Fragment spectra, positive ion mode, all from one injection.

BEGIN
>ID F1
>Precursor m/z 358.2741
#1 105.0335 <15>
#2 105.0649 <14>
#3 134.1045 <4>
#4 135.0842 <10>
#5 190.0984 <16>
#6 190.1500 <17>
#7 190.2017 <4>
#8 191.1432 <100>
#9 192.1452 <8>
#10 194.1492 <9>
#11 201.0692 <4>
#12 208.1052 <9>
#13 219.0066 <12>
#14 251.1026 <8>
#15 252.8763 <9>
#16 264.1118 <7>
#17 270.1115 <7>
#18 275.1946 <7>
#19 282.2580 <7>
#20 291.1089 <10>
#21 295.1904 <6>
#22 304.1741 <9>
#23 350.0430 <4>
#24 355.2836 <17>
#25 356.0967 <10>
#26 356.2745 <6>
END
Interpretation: Ion formula probably C23H36NO2+. tR 410 s.
Peak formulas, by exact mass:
- 105.0335: C7H5O+
- 191.1432: C13H19O+ (C10H17NO lost)

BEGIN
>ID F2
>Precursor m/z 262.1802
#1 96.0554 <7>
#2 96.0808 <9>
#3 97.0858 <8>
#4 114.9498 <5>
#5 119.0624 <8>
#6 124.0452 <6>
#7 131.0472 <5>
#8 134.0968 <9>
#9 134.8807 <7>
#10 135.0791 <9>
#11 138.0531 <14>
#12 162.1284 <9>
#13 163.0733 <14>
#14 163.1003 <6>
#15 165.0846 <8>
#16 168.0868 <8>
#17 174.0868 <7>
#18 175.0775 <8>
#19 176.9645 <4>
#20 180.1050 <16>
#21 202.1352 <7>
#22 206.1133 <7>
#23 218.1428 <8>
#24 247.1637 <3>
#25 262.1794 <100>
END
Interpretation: Ion formula probably C16H24NO2+. tR 373 s.

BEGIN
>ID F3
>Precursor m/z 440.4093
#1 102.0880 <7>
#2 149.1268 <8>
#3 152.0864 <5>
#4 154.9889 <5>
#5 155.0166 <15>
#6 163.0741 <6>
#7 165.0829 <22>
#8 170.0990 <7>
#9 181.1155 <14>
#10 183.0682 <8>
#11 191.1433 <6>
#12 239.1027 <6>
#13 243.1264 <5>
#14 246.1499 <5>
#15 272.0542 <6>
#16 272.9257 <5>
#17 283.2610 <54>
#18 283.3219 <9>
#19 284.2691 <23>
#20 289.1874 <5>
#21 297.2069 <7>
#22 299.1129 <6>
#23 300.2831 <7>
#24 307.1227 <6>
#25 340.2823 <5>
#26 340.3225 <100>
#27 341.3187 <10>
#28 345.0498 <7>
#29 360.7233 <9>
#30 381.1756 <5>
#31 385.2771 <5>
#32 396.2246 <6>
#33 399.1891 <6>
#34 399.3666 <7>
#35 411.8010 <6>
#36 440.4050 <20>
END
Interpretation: Ion formula probably C27H54NO3+. tR 410 s.
Peak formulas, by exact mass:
- 191.1433: C13H19O+
- 283.2610: C18H35O2+ (C9H19NO lost)
- 340.2823: C20H38NO3+ (C7H16 lost)
- 340.3225: C21H42NO2+ (C6H12O lost)
- 341.3187: C25H41+ (C2H13NO3 lost)
- 440.4050: C27H54NO3+ precursor

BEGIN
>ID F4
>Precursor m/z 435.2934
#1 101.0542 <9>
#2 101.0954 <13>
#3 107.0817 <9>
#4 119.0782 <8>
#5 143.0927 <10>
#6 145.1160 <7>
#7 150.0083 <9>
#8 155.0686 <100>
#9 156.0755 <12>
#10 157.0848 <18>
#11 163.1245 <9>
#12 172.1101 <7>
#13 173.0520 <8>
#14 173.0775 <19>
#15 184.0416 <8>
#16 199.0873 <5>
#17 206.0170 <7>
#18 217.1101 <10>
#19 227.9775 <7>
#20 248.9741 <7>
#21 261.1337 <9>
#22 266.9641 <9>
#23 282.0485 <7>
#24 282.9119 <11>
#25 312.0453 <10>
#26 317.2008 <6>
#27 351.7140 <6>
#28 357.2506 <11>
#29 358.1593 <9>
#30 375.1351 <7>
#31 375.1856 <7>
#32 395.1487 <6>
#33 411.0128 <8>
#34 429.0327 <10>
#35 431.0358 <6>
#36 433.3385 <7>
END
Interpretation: Ion formula probably C22H43O8+. Much of the strong signal is not assigned to this ion. tR 371 s.

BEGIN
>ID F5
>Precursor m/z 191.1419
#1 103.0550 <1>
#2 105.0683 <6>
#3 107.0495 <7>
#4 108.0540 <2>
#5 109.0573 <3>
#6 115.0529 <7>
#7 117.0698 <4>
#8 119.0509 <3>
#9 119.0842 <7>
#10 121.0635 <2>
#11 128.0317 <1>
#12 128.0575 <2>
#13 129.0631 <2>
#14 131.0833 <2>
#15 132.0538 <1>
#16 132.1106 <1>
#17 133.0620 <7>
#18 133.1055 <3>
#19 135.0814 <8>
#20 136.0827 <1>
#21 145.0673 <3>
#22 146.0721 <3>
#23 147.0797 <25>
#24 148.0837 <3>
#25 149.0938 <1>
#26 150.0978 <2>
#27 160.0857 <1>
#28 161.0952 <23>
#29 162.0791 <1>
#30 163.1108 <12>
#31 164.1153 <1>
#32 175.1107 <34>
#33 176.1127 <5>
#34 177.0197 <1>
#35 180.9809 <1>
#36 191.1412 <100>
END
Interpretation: Ion formula probably C13H19O+. tR 409 s.
Peak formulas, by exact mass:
- 107.0495: C7H7O+ (C6H12 lost)
- 117.0698: C9H9+ (C4H10O lost)
- 119.0842: C9H11+ (C4H8O lost)
- 121.0635: C8H9O+ (C5H10 lost)
- 135.0814: C9H11O+ (C4H8 lost)
- 147.0797: C10H11O+ (C3H8 lost)
- 161.0952: C11H13O+ (C2H6 lost)
- 163.1108: C11H15O+ (C2H4 lost)
- 175.1107: C12H15O+ (CH4 lost)
- 191.1412: C13H19O+ precursor

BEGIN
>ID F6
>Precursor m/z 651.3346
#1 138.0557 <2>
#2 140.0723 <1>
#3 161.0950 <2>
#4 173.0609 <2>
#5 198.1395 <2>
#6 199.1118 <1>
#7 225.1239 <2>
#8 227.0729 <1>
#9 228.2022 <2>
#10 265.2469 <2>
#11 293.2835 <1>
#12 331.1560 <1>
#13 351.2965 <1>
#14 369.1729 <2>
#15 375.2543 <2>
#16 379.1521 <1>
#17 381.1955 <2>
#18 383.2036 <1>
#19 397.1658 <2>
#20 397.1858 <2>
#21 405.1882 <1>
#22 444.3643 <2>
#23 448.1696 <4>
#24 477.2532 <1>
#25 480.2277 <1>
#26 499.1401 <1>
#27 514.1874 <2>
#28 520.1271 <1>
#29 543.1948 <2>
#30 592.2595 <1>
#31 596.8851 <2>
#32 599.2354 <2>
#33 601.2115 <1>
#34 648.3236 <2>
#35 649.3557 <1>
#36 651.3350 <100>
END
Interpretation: Losses from the precursor: C3H9N to 592.2595. Fragments with one fitting formula: 138.0557 C7H8NO2+. tR 396 s.

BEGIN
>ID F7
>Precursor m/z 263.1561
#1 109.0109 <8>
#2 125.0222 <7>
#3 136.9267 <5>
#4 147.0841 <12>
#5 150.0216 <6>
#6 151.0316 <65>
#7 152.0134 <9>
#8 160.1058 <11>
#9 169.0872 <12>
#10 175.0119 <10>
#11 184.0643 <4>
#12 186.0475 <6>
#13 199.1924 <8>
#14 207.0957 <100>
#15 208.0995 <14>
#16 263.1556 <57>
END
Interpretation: Ion formula probably C15H23N2S+. The call may need more than this one scan. tR 382 s.
Peak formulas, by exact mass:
- 109.0109: C6H5S+ (C9H18N2 lost)
- 151.0316: C7H7N2S+ (C8H16 lost)
- 207.0957: C11H15N2S+ (C4H8 lost)
- 263.1556: C15H23N2S+ precursor
Ranked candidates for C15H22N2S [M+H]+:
- 23% N,N-dibutyl-1,3-benzothiazol-2-amine, CCCCN(CCCC)c1nc2ccccc2s1
- 77% other

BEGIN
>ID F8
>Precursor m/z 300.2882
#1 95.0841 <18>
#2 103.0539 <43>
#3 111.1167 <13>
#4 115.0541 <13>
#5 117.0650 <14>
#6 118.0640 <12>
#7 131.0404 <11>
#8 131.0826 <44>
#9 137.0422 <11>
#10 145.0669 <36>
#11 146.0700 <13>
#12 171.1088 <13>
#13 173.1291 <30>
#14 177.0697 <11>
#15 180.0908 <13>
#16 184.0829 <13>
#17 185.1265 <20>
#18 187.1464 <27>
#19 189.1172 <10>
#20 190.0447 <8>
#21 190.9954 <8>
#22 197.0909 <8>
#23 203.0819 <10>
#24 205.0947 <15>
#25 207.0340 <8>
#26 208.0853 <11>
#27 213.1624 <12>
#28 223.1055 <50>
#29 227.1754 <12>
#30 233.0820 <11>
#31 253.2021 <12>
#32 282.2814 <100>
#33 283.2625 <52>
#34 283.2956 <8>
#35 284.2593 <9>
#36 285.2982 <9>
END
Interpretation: The ion is C18H38NO2+. Much of the strong signal is not assigned to this ion. tR 413 s.

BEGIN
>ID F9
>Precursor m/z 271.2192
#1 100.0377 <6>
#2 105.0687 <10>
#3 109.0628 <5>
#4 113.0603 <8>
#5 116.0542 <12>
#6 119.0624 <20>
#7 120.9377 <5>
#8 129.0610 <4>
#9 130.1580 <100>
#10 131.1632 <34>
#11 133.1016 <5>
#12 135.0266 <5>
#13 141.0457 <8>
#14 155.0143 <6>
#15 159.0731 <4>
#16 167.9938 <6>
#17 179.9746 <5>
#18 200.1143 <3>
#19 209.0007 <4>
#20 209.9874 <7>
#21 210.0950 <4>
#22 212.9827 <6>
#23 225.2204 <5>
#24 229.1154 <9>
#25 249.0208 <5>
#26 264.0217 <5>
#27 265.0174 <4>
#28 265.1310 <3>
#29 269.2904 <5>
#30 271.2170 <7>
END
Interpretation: Fragments with one fitting formula: 133.1016 C10H13+, 130.1580 C8H20N+. tR 397 s.

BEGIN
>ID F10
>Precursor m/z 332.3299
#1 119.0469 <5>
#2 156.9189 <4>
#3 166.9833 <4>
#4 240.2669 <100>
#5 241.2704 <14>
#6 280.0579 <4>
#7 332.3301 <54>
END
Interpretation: Likely Benzyl-dimethyl-tetradecylammonium, CCCCCCCCCCCCCC[N+](C)(C)Cc1ccccc1 or a close isomer (C23H42N, [M]+). Class: Benzene and substituted derivatives. A better scan would help confirm this. tR 393 s.
Peak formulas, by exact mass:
- 240.2669: C16H34N+ (C7H8 lost)
- 332.3301: C23H42N+ precursor
Ranked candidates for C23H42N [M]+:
- 86% Benzyl-dimethyl-tetradecylammonium, CCCCCCCCCCCCCC[N+](C)(C)Cc1ccccc1
- 14% other

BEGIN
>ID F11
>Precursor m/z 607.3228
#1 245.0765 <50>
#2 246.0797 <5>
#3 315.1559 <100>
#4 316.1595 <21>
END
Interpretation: Ion formula probably C34H48NaO8+. Class: Benzene and substituted derivatives. tR 405 s.
Peak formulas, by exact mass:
- 245.0765: C12H14NaO4+
- 315.1559: C17H24NaO4+

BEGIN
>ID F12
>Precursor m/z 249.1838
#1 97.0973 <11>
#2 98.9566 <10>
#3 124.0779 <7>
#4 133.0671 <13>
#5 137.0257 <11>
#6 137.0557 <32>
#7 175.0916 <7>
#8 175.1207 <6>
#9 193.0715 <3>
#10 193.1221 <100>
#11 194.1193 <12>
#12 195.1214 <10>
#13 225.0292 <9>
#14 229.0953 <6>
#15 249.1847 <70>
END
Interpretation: Likely formula C16H24O2 ([M+H]+, ion C16H25O2+). A better scan would help confirm this. tR 367 s.
Peak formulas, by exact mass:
- 193.1221: C12H17O2+ (C4H8 lost)
- 249.1847: C16H25O2+ precursor
Ranked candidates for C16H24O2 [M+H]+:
- 29% 3',5'-Bis(tert-butyl)-4'-hydroxyacetophenone, CC(=O)c1cc(C(C)(C)C)c(O)c(C(C)(C)C)c1
- 71% other

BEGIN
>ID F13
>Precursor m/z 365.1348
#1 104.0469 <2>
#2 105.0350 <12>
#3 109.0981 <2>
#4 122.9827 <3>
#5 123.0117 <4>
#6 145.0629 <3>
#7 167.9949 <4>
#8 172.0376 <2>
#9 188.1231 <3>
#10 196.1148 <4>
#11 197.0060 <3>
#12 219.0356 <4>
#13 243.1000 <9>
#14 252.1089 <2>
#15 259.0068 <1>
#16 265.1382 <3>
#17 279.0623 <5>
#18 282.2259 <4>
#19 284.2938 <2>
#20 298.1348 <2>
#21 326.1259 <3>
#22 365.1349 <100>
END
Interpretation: The ion is C20H22NaO5+. This ion alone may not settle the call. tR 376 s.

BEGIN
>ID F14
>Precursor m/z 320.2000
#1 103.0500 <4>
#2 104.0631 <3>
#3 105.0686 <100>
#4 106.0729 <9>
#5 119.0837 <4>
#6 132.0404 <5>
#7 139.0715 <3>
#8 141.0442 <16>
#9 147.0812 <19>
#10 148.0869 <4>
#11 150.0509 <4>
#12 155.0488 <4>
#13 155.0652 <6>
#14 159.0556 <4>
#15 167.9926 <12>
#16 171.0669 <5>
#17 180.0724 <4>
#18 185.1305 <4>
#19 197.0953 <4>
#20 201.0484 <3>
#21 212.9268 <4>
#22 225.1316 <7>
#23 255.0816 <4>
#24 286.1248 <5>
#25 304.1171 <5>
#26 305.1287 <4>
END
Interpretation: Ion formula probably C22H26NO+. tR 406 s.
Peak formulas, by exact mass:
- 105.0686: C8H9+
- 147.0812: C10H11O+ (C12H15N lost)

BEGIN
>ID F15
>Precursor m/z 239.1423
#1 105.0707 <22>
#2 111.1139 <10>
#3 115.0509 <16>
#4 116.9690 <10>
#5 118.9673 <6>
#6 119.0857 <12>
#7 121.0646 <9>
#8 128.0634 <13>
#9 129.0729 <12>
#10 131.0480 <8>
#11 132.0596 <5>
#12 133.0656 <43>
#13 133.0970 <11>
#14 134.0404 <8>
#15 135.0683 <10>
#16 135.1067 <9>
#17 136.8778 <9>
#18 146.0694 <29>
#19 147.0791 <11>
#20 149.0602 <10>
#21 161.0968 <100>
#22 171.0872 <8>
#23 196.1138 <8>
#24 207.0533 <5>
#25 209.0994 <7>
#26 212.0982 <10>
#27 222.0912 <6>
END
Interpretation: Ion formula probably C17H19O+. tR 407 s.
Peak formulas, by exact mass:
- 105.0707: C8H9+ (C9H10O lost)
- 119.0857: C9H11+ (C8H8O lost)
- 121.0646: C8H9O+ (C9H10 lost)
- 131.0480: C9H7O+ (C8H12 lost)
- 133.0656: C9H9O+ (C8H10 lost)
- 147.0791: C10H11O+ (C7H8 lost)
- 161.0968: C11H13O+ (C6H6 lost)

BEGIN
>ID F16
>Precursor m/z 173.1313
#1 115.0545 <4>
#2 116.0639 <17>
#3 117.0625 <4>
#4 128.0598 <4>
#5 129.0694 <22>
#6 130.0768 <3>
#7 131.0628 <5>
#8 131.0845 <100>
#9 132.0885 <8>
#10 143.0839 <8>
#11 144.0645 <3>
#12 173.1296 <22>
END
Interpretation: Losses from the precursor: C3H6 to 131.0845. Tentative formulas, best first: C13H17+ 0.79. Assuming C13H17+: peaks explained: 131.0845 C10H11+, 129.0694 C10H9+. tR 399 s.

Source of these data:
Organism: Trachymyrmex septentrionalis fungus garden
Acquired on: maXis
Study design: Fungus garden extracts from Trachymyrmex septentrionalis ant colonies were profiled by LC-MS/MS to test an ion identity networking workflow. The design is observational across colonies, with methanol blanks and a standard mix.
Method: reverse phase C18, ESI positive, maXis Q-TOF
Extract: dichloromethane-methanol 2:1
Material: fungus garden
Latitude and longitude as deposited: 34.58 N, 78.45 W
Study: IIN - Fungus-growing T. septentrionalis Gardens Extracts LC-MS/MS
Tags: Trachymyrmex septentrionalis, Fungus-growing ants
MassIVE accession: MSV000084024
